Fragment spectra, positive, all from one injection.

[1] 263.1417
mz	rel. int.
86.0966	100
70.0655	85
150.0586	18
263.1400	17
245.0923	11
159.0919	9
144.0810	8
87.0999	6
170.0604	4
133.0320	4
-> Likely formula C11H22N2O3S ([M+H]+, ion C11H23N2O3S+). Class: Carboxylic acids and derivatives. Observed at 1.3 min.
Candidates for C11H22N2O3S [M+H]+, with the chance of each: Leu-met, CSCCC(NC(=O)C(N)CC(C)C)C(=O)O: 17% | H-Ile-Met-OH, CCC(C)C(N)C(=O)NC(CCSC)C(=O)O: 7% | other: 76%
Peak formulas, by exact mass: 70.0655 = C4H8N+ loss of C7H15NO3S | 86.0966 = C5H12N+ loss of C6H11NO3S | 144.0810 = C10H10N+ loss of CH13NO3S | 150.0586 = C5H12NO2S+ loss of C6H11NO | 159.0919 = C10H11N2+ loss of CH12O3S | 263.1400 = C11H23N2O3S+ precursor

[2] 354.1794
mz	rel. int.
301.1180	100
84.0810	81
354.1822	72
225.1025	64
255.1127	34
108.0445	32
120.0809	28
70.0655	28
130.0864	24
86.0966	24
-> Small ions: 130.0864 C6H12NO2+, 108.0445 C6H6NO+, 86.0966 C5H12N+, 84.0810 C5H10N+, 70.0655 C4H8N+. No formula scored well. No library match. Observed at 1.2 min.

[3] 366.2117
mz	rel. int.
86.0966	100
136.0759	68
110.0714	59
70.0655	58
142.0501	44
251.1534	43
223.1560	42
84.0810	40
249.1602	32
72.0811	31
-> Likely formula C17H27N5O4 ([M+H]+, ion C17H28N5O4+). A better scan would help confirm this. Observed at 1.3 min.
Peak formulas, by exact mass: 70.0655 = C4H8N+ | 72.0811 = C4H10N+ | 84.0810 = C5H10N+ | 86.0966 = C5H12N+ | 110.0714 = C5H8N3+ | 136.0759 = C8H10NO+ | 142.0501 = C6H8NO3+ | 223.1560 = C11H19N4O+ loss of C6H9NO3 | 249.1602 = C14H21N2O2+ loss of C3H7N3O2

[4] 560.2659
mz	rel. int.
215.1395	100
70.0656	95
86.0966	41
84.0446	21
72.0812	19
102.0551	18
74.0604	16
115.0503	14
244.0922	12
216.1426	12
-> Small ions: 115.0503 C4H7N2O2+, 102.0551 C4H8NO2+, 86.0966 C5H12N+, 84.0446 C4H6NO+, 74.0604 C3H8NO+, 72.0812 C4H10N+, 70.0656 C4H8N+. No formula scored well. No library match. Observed at 1.3 min.

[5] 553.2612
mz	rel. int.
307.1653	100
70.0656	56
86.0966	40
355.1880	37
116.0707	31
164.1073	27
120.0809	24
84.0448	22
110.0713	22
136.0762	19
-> Small ions: 164.1073 C10H14NO+, 136.0762 C8H10NO+, 116.0707 C5H10NO2+, 110.0713 C5H8N3+, 86.0966 C5H12N+, 84.0448 C4H6NO+, 70.0656 C4H8N+. No formula scored well. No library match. Observed at 1.4 min.

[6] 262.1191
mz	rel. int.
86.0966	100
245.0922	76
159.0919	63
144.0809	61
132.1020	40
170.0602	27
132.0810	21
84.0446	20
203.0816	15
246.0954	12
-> Likely Trp-gly, NC(Cc1c[nH]c2ccccc12)C(=O)NCC(=O)O or a close isomer (C13H15N3O3, [M+H]+). Class: Carboxylic acids and derivatives. Observed at 1.2 min.
Candidates for C13H15N3O3 [M+H]+, with the chance of each: Trp-gly, NC(Cc1c[nH]c2ccccc12)C(=O)NCC(=O)O: 78% | other: 22%
Peak formulas, by exact mass: 84.0446 = C4H6NO+ loss of C9H10N2O2 | 86.0966 = C5H12N+ loss of C8H4N2O3 | 132.0810 = C9H10N+ loss of C4H6N2O3 | 144.0809 = C10H10N+ loss of C3H6N2O3 | 159.0919 = C10H11N2+ loss of C3H5NO3 | 170.0602 = C11H8NO+ loss of C2H8N2O2 | 203.0816 = C11H11N2O2+ loss of C2H5NO | 245.0922 = C13H13N2O3+ loss of NH3

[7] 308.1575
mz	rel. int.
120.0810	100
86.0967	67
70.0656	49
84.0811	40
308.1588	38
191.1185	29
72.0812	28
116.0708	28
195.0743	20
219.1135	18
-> Likely formula C13H23N3O4 ([M+Na]+, ion C13H23N3NaO4+). Another ion of the same compound would help confirm this. Observed at 1.4 min.
Peak formulas, by exact mass: 70.0656 = C4H8N+ | 72.0812 = C4H10N+ | 84.0811 = C5H10N+ | 86.0967 = C5H12N+ | 116.0708 = C5H10NO2+ loss of C8H13N2NaO2 | 191.1185 = C11H15N2O+ loss of C2H8NNaO3 | 195.0743 = C7H12N2NaO3+ loss of C6H11NO | 219.1135 = C12H15N2O2+ loss of CH8NNaO2 | 308.1588 = C13H23N3NaO4+ precursor

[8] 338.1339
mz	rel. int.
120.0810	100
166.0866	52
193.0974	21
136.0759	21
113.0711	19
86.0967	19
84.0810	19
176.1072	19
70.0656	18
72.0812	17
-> [M+H]+ of C15H19N3O6; a weak lead is Asp-Gly-Phe, NC(CC(=O)O)C(=O)NCC(=O)NC(Cc1ccccc1)C(=O)O or something close to it. Observed at 1.4 min.
Candidates for C15H19N3O6 [M+H]+, with the chance of each: Asp-Gly-Phe, NC(CC(=O)O)C(=O)NCC(=O)NC(Cc1ccccc1)C(=O)O: 11% | other: 89%
Peak formulas, by exact mass: 70.0656 = C4H8N+ | 72.0812 = C4H10N+ | 84.0810 = C5H10N+ | 86.0967 = C5H12N+ | 113.0711 = C5H9N2O+ | 136.0759 = C8H10NO+ | 166.0866 = C9H12NO2+ loss of C6H8N2O4 | 176.1072 = C11H14NO+ loss of C4H6N2O5 | 193.0974 = C10H13N2O2+ loss of C5H7NO4

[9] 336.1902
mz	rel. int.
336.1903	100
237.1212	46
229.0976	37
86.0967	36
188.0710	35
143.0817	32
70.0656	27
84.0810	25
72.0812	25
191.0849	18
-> Ion formula probably C17H26N3O4+. A better scan would help confirm this. Observed at 1.4 min.
Candidates for C17H25N3O4 [M+H]+, with the chance of each: Gly-Leu-Phe, CC(C)CC(NC(=O)CN)C(=O)NC(Cc1ccccc1)C(=O)O: 7% | Leu-Gly-Phe, CC(C)CC(N)C(=O)NCC(=O)NC(Cc1ccccc1)C(=O)O: 3% | other: 90%
Peak formulas, by exact mass: 70.0656 = C4H8N+ | 72.0812 = C4H10N+ | 84.0810 = C5H10N+ | 86.0967 = C5H12N+ | 143.0817 = C6H11N2O2+ loss of C11H15NO2 | 188.0710 = C11H10NO2+ loss of C6H16N2O2 | 191.0849 = C15H11+ loss of C2H15N3O4 | 336.1903 = C17H26N3O4+ precursor

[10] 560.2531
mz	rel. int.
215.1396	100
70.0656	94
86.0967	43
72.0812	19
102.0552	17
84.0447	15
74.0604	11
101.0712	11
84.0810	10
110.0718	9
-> Ion formula probably C23H38N5O11+. A better scan would help confirm this. Observed at 1.4 min.
Peak formulas, by exact mass: 70.0656 = C4H8N+ | 72.0812 = C4H10N+ | 74.0604 = C3H8NO+ | 84.0447 = C4H6NO+ | 84.0810 = C5H10N+ | 86.0967 = C5H12N+ | 101.0712 = C4H9N2O+ | 102.0552 = C4H8NO2+ | 110.0718 = C5H8N3+ | 215.1396 = C10H19N2O3+

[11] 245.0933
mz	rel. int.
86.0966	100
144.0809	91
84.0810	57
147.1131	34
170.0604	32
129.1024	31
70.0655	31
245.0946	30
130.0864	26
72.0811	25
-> Mass differences fit C2H5NO2 to 170.0604. Small ions: 144.0809 C10H10N+, 70.0655 C4H8N+. Formula candidates: C13H13N2O3+ (83% of fragment height). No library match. Observed at 1.3 min.

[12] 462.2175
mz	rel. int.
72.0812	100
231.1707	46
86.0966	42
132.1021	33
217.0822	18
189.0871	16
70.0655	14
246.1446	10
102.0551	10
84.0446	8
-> Small ions: 132.1021 C6H14NO2+, 102.0551 C4H8NO2+, 86.0966 C5H12N+, 84.0446 C4H6NO+, 72.0812 C4H10N+, 70.0655 C4H8N+. No formula scored well. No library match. Observed at 1.3 min.

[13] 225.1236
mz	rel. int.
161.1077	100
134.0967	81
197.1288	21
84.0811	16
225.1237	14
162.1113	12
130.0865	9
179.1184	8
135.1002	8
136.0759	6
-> Likely formula C11H16N2O3 ([M+H]+, ion C11H17N2O3+). Observed at 1.3 min.
Candidates for C11H16N2O3 [M+H]+, with the chance of each: 2-amino-6-(2-formylpyrrol-1-yl)hexanoic acid, NC(CCCCn1cccc1C=O)C(=O)O: 20% | O=CNC(CCCCn1cccc1)C(=O)O (in silico): 5% | other: 75%
Peak formulas, by exact mass: 84.0811 = C5H10N+ loss of C6H7NO3 | 130.0865 = C6H12NO2+ loss of C5H5NO | 134.0967 = C9H12N+ loss of C2H5NO3 | 136.0759 = C8H10NO+ loss of C3H7NO2 | 161.1077 = C10H13N2+ loss of CH2O2 + H2O | 179.1184 = C10H15N2O+ loss of CH2O2 | 197.1288 = C10H17N2O2+ loss of CO | 225.1237 = C11H17N2O3+ precursor

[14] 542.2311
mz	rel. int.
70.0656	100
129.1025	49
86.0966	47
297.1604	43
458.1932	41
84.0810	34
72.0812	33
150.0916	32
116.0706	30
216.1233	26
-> Small ions: 150.0916 C9H12NO+, 129.1025 C6H13N2O+, 116.0706 C5H10NO2+, 86.0966 C5H12N+, 84.0810 C5H10N+, 72.0812 C4H10N+, 70.0656 C4H8N+. No formula scored well. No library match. Observed at 1.4 min.

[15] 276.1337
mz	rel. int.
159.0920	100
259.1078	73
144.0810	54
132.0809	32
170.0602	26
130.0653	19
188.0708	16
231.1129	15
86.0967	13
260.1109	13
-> [M+H]+ of C14H17N3O3; a weak lead is tryptophylalanine, CC(NC(=O)C(N)Cc1c[nH]c2ccccc12)C(=O)O or something close to it. Class: Carboxylic acids and derivatives. Observed at 1.3 min.
Candidates for C14H17N3O3 [M+H]+, with the chance of each: tryptophylalanine, CC(NC(=O)C(N)Cc1c[nH]c2ccccc12)C(=O)O: 65% | Alanyl-tryptophan, CC(N)C(=O)NC(Cc1c[nH]c2ccccc12)C(=O)O: 4% | other: 31%
Peak formulas, by exact mass: 86.0967 = C5H12N+ loss of C9H6N2O3 | 130.0653 = C9H8N+ loss of C5H10N2O3 | 132.0809 = C9H10N+ loss of C5H8N2O3 | 144.0810 = C10H10N+ loss of C4H8N2O3 | 159.0920 = C10H11N2+ loss of C4H7NO3 | 170.0602 = C11H8NO+ loss of C3H10N2O2 | 188.0708 = C11H10NO2+ loss of C3H8N2O | 231.1129 = C13H15N2O2+ loss of CH3NO | 259.1078 = C14H15N2O3+ loss of NH3

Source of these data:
Species: Mus musculus
Mass spectrometer: QExactive
Preparation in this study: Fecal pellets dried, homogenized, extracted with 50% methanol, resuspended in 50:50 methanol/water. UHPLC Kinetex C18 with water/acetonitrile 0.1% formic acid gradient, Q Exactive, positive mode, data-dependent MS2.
Sample metadata: strain: DBA/2J; time: 1 week; material: feces
Dataset: Mouse Paroxetine administration
Tags: fecal metabolome, paroxetine, mouse
MassIVE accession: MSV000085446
